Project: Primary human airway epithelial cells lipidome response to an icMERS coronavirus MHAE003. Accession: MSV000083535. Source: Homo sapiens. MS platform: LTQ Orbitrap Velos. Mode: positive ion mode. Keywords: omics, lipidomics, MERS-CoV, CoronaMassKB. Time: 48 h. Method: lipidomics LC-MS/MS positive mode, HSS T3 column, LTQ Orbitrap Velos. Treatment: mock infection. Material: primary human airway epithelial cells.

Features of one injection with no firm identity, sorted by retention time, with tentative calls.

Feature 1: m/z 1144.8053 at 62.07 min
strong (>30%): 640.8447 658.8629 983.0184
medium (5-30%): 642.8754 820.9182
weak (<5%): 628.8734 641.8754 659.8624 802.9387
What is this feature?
Best ion formula, uncertain: C62H114NO17+. A better scan would help confirm this. Much of the strong signal is not assigned to this ion.

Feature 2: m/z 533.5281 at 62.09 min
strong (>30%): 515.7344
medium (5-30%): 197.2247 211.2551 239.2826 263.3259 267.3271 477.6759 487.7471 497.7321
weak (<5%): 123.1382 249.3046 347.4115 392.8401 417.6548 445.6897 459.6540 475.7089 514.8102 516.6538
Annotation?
Composition C36H69O2+; not identified further. A better scan would help confirm this. Much of the strong signal is not assigned to this ion.

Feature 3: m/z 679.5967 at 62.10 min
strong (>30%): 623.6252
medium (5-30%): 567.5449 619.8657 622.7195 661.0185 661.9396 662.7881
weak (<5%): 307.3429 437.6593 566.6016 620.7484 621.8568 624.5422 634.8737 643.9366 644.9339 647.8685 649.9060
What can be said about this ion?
Reads as inorganic or metal-containing ion. Estimated probability 0.80.

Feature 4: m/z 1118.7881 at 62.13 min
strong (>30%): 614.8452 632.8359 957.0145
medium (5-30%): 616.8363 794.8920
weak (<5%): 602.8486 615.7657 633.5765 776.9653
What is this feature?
Composition C60H112NO17+; not identified further. A better scan would help confirm this. Much of the strong signal is not assigned to this ion.

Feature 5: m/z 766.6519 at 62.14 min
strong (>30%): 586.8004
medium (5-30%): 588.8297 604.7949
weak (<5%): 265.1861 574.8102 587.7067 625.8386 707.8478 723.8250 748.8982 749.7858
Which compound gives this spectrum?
Composition C46H88NO7+; not identified further. A better scan would help confirm this. Much of the strong signal is not assigned to this ion.

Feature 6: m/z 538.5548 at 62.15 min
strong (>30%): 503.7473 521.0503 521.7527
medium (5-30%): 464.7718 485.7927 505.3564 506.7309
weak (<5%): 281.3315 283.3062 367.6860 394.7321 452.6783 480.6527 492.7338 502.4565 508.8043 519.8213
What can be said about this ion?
Best ion formula, uncertain: C35H72NO2+. A better scan would help confirm this.

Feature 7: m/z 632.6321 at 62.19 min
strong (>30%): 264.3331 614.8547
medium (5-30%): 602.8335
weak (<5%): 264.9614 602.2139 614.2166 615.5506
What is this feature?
Composition C42H82NO2+; not identified further. A better scan would help confirm this. Much of the strong signal is not assigned to this ion.

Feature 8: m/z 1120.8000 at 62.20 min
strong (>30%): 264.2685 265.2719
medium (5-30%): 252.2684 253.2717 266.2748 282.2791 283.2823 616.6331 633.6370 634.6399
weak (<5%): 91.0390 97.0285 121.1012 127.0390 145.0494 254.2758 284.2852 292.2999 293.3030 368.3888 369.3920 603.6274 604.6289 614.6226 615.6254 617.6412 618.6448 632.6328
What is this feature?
Tentatively CCCCCCCCCCCCCC=CC(O)C(COC1OC(CO)C(OC2OC(CO)C(OC3OC(CO)C(O)C(O)C3O)C(O)C2O)C(O)C1O)NC(=O)CCCCCCCCCCCCCCCCCCCCCCC or a related isomer (C60H113NO18, [M+H-H2O]+). What was isolated is the M+2 isotope of that ion. Estimated probability 0.51.

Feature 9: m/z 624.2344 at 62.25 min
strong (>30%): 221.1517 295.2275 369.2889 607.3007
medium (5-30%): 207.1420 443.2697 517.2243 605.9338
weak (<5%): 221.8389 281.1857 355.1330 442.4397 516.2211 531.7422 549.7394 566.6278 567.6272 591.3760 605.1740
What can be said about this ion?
Reads as siloxane background ion. A better scan would help confirm this. Estimated probability 0.93.

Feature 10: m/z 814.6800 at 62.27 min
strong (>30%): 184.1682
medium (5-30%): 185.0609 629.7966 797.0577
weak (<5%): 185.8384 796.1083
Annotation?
Best ion formula, uncertain: C46H93N3O6P+. A better scan would help confirm this.

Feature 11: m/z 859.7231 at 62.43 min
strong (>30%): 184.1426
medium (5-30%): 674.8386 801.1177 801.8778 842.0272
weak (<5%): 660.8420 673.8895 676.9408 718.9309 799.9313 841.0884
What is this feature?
Best ion formula, uncertain: C49H100N2O7P+. A better scan would help confirm this. Much of the strong signal is not assigned to this ion.

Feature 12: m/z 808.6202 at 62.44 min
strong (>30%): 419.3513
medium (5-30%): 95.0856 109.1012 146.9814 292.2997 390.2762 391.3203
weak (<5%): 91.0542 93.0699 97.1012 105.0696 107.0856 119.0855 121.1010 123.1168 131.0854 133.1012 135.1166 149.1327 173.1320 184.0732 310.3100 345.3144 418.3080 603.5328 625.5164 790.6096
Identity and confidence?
Best ion formula, uncertain: C47H87NO7P+. Class: Glycerophospholipids. Estimated probability 0.83.
Fragment ions: 95.0856 = C7H11+; 109.1012 = C8H13+; 184.0732 = C5H15NO4P+; 292.2997 = C20H38N+; 390.2762 = C20H41NO4P+; 391.3203 = C25H43O3+; 419.3513 = C27H47O3+

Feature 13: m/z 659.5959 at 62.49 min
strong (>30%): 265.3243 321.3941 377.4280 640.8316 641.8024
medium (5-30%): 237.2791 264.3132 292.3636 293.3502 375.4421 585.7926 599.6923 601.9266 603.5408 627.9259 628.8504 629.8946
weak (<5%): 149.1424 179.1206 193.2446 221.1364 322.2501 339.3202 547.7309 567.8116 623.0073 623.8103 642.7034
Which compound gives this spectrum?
Composition C43H79O4+; not identified further. A better scan would help confirm this.

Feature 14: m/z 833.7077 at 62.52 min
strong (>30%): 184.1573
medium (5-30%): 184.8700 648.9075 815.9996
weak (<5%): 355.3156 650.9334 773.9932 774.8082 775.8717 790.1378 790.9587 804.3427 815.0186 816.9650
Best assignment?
Ion C47H98N2O7P+, likely [M+H]+ of C47H97N2O7P; structure open. A better scan would help confirm this. Estimated probability 0.83.

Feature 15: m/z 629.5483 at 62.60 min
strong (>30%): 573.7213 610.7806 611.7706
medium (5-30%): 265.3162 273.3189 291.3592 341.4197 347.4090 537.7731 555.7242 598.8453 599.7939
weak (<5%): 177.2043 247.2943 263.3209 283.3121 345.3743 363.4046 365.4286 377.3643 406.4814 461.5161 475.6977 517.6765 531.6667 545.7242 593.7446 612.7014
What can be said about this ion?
Reads as inorganic or metal-containing ion. A better scan would help confirm this. Estimated probability 0.78.

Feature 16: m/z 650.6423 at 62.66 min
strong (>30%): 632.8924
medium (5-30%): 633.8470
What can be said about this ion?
Composition C42H84NO3+; not identified further. A better scan would help confirm this. Much of the strong signal is not assigned to this ion.

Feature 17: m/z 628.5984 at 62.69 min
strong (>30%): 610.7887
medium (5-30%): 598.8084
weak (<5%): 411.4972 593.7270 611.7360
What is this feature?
Composition C42H78NO2+; not identified further. A better scan would help confirm this. Much of the strong signal is not assigned to this ion.

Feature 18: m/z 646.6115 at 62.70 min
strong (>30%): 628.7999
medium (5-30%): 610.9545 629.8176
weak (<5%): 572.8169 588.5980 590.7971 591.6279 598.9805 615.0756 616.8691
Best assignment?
Composition C42H80NO3+; not identified further. A better scan would help confirm this. Much of the strong signal is not assigned to this ion.

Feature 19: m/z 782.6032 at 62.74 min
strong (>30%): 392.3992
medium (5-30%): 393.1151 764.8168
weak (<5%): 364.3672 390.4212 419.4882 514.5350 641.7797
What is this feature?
A weak lead: PE 40:2, C45H86NO8P, [M+H-H2O]+. Estimated probability 0.51.
